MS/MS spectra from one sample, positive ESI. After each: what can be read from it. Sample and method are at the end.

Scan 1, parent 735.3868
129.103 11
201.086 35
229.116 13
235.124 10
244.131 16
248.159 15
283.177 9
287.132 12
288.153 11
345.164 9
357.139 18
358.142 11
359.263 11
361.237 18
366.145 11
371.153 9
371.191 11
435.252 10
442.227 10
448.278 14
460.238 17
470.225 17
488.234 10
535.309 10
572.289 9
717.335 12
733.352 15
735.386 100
By mass alone: 129.103 C6H13N2O+. tR 1.5 min.

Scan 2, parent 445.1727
87.098 17
122.854 12
129.083 9
129.106 9
141.066 10
152.141 11
157.993 10
173.089 11 C5H14N2NaO3+
183.057 18
184.094 11 C7H15NNaO3+
188.069 10 C9H11NNaO2+
200.152 10
210.180 17
218.081 15 C12H12NO3+
229.158 10 C16H21O+
237.150 10
263.085 12
274.143 21
303.073 12 C16H12N2NaO3+
304.066 10
328.091 10
358.175 13 C22H25NNaO2+ (C2HNO3 lost)
359.138 25
359.190 13 C24H25NO2+•
360.137 11
389.110 31 C20H18N2NaO5+ (C4H8 lost)
390.111 16
445.171 100 precursor
Tentative composition C24H26N2NaO5+. Another ion of the same compound would help confirm this. tR 5.6 min.

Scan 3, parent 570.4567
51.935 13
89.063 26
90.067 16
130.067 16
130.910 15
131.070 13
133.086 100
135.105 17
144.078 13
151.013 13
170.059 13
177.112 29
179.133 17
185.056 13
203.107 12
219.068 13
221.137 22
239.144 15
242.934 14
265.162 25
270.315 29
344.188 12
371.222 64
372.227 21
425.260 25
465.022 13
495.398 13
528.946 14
Tentative composition C29H64NO9+. Some main peaks are unassigned, so the spectrum may be mixed. tR 7.8 min.

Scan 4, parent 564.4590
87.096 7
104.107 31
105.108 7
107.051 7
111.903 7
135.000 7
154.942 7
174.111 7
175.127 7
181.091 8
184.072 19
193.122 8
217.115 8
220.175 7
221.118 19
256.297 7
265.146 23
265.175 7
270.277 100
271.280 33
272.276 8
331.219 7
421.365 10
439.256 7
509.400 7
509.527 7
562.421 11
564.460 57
By mass alone: 104.107 C5H14NO+. Possible markers: 104.107 (choline). tR 8.2 min.

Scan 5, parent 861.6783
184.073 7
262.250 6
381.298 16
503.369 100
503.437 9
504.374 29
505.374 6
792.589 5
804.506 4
Tentative composition C52H94O7P+. Another ion of the same compound would help confirm this. tR 9.2 min.

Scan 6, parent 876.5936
149.135 15
168.069 18
177.112 19
183.109 14
184.071 100
262.254 21 C18H32N+
267.998 24 C7H9O9P+•
272.263 16
279.255 16
311.045 17 C17H12O4P+
322.026 29
449.219 28
516.469 31
534.486 36 C34H64NO3+
535.505 18 C35H67O3+
536.501 23 C34H66NO3+
569.105 17
614.566 16
697.470 28
727.798 16
757.593 28
795.604 16
808.589 33
809.556 41 C42H82O12P+ (C4H5N lost)
810.598 18
815.600 17 C45H86NO9P+•
819.627 17
871.528 17
Tentative composition C46H87NO12P+. tR 9.4 min.

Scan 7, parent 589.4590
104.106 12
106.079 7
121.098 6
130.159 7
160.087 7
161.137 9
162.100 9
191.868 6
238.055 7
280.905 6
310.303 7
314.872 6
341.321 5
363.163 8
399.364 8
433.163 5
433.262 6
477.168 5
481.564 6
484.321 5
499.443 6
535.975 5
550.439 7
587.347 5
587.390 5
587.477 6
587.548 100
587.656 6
By mass alone: 130.159 C8H20N+, 104.106 C5H14NO+. tR 10.9 min.

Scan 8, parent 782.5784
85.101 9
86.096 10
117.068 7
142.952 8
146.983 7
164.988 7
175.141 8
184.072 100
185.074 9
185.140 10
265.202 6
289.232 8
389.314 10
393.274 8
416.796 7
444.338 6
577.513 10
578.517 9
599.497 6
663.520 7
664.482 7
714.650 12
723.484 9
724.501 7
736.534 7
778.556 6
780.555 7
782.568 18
By mass alone: 86.096 C5H12N+, 85.101 C6H13+. tR 12.0 min.

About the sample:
Organism: Homo sapiens
Acquired on: maXis
Method: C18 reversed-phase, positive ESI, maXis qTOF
Material: sputum
Title: Cross Sectional CF Sputum Samples
Keywords: cystic fibrosis, sputum
Accession: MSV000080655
